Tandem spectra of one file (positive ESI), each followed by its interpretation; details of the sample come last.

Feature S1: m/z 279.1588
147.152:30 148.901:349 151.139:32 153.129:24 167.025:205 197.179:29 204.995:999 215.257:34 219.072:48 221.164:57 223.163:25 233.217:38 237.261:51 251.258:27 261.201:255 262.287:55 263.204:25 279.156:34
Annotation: Ion formula C16H23O4+; adduct and structure open. A better scan would help confirm this. Much of the strong signal is not assigned to this ion. tR 77.2 min.

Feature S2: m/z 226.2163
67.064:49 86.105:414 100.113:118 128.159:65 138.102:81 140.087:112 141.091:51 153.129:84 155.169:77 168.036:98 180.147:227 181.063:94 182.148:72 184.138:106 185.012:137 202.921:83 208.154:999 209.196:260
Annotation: Ion formula C14H28NO+; adduct and structure open. A better scan would help confirm this. Much of the strong signal is not assigned to this ion. tR 77.3 min.

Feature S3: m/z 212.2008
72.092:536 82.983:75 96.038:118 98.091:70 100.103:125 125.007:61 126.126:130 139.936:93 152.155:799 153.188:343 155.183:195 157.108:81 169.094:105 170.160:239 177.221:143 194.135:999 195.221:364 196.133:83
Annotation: Best ion formula, uncertain: C13H26NO+. Much of the strong signal is not assigned to this ion. tR 77.3 min.

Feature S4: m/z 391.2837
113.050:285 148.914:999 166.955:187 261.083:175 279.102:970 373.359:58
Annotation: Best ion formula, uncertain: C24H39O4+. A better scan would help confirm this. Much of the strong signal is not assigned to this ion. tR 77.3 min.

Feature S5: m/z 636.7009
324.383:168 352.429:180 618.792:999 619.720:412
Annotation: Reads as inorganic or metal-containing ion. (p = 0.80). tR 77.4 min.

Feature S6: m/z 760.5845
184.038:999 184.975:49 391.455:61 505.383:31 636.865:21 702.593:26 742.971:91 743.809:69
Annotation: Best ion formula, uncertain: C42H83NO8P+. A better scan would help confirm this. tR 77.4 min.

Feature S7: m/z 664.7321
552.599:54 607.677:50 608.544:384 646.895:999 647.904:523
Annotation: Reads as inorganic or metal-containing ion. (p = 0.80). tR 77.8 min.

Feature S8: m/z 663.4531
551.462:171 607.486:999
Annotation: Ion formula C42H64O4P+; adduct and structure open. A better scan would help confirm this. Much of the strong signal is not assigned to this ion. tR 77.8 min.

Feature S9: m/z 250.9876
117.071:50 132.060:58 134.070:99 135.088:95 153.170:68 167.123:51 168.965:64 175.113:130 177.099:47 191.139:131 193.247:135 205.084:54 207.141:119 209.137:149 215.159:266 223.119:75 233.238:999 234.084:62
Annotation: Reads as inorganic or metal-containing ion. A better scan would help confirm this. (p = 0.78). tR 77.8 min.

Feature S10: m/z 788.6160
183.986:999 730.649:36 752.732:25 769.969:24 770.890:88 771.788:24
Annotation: Best ion formula, uncertain: C44H87NO8P+. Much of the strong signal is not assigned to this ion. tR 77.8 min.

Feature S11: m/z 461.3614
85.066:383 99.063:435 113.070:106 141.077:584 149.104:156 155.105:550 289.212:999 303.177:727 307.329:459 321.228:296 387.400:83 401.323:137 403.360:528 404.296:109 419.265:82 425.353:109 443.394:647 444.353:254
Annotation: Best ion formula, uncertain: C29H49O4+. A better scan would help confirm this. Much of the strong signal is not assigned to this ion. tR 77.9 min.

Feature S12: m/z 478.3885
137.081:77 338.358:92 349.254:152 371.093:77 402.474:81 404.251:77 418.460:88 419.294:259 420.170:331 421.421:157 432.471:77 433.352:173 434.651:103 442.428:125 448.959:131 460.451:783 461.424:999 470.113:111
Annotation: Best ion formula, uncertain: C29H52NO4+. Much of the strong signal is not assigned to this ion. tR 77.9 min.

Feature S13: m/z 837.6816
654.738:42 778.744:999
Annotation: Ion formula C47H95N2NaO6P+; adduct and structure open. A better scan would help confirm this. Much of the strong signal is not assigned to this ion. tR 78.0 min.

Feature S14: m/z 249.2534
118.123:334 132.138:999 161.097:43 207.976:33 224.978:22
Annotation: By mass alone: 132.138 C7H18NO+, 118.123 C6H16NO+. tR 78.0 min.

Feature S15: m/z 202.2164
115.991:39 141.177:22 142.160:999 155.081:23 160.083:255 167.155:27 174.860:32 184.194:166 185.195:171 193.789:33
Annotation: Best ion formula, uncertain: C12H28NO+. tR 78.1 min.

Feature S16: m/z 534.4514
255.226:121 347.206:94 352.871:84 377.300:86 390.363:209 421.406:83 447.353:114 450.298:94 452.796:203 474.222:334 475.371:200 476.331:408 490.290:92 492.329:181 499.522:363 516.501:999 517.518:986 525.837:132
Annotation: Best ion formula, uncertain: C33H60NO4+. tR 78.1 min.

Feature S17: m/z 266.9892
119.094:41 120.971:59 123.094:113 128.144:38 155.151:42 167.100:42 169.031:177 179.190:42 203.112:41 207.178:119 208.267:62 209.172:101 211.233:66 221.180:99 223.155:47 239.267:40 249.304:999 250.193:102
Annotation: Reads as inorganic or metal-containing ion. A better scan would help confirm this. (p = 0.78). tR 78.2 min.

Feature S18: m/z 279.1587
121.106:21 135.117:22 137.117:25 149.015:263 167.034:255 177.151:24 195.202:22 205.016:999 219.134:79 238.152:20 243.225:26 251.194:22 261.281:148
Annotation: Ion formula C16H23O4+; adduct and structure open. A better scan would help confirm this. Much of the strong signal is not assigned to this ion. tR 78.3 min.

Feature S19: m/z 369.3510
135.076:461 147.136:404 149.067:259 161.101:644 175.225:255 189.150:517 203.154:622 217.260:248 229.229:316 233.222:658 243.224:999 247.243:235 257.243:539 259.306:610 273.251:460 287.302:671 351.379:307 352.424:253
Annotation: Ion formula C27H45+; adduct and structure open. A better scan would help confirm this. Much of the strong signal is not assigned to this ion. tR 78.3 min.

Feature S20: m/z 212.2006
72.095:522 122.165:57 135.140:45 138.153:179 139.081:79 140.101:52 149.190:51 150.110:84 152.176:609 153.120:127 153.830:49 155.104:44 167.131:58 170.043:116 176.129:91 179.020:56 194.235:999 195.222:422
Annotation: Best ion formula, uncertain: C13H26NO+. Much of the strong signal is not assigned to this ion. tR 78.3 min.

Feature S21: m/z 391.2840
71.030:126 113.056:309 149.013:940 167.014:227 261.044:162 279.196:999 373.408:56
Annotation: Likely formula C24H38O4 ([M+H]+, ion C24H39O4+). Much of the strong signal is not assigned to this ion. tR 78.4 min.

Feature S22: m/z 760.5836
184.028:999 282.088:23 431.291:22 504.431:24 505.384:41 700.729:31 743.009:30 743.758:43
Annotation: Best ion formula, uncertain: C42H83NO8P+. (p = 0.79). tR 78.6 min.
Peak assignments: 184.028 C8H9O3P+•

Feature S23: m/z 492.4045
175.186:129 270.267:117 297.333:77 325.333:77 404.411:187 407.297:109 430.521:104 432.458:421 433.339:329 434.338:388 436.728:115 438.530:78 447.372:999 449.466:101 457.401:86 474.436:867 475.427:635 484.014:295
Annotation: Best ion formula, uncertain: C30H54NO4+. Much of the strong signal is not assigned to this ion. tR 78.6 min.

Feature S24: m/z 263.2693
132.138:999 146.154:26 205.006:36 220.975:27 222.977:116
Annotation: Best ion formula, uncertain: C14H35N2O2+. (p = 0.81). tR 78.7 min.
Peak assignments: 132.138 C7H18NO+

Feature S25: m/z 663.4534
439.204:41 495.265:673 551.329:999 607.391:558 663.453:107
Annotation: [M+H]+ of C42H63O4P, probably Tris(2,4-di-tert-butylphenyl)phosphate, CC(C)(C)c1ccc(OP(=O)(Oc2ccc(C(C)(C)C)cc2C(C)(C)C)Oc2ccc(C(C)(C)C)cc2C(C)(C)C)c(C(C)(C)C)c1. (p = 0.80). tR 78.8 min.
Peak assignments: 663.453 C42H64O4P+ precursor; 607.391 C38H56O4P+ loss of C4H8; 551.329 C34H48O4P+; 495.265 C30H40O4P+; 439.204 C26H32O4P+
Chance of each structure for C42H63O4P [M+H]+: 0.80 Tris(2,4-di-tert-butylphenyl)phosphate, CC(C)(C)c1ccc(OP(=O)(Oc2ccc(C(C)(C)C)cc2C(C)(C)C)Oc2ccc(C(C)(C)C)cc2C(C)(C)C)c(C(C)(C)C)c1; 0.04 tris(3,5-ditert-butylphenyl) phosphate, CC(C)(C)c1cc(OP(=O)(Oc2cc(C(C)(C)C)cc(C(C)(C)C)c2)Oc2cc(C(C)(C)C)cc(C(C)(C)C)c2)cc(C(C)(C)C)c1; 0.16 none of these

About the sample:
Source: Homo sapiens
MS platform: LTQ Orbitrap Velos
Preparation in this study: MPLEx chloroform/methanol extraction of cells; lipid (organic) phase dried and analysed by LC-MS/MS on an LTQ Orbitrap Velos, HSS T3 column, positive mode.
Material: primary lung fibroblasts
Treatment: icMERS-CoV infection
Time: 0 h
Method: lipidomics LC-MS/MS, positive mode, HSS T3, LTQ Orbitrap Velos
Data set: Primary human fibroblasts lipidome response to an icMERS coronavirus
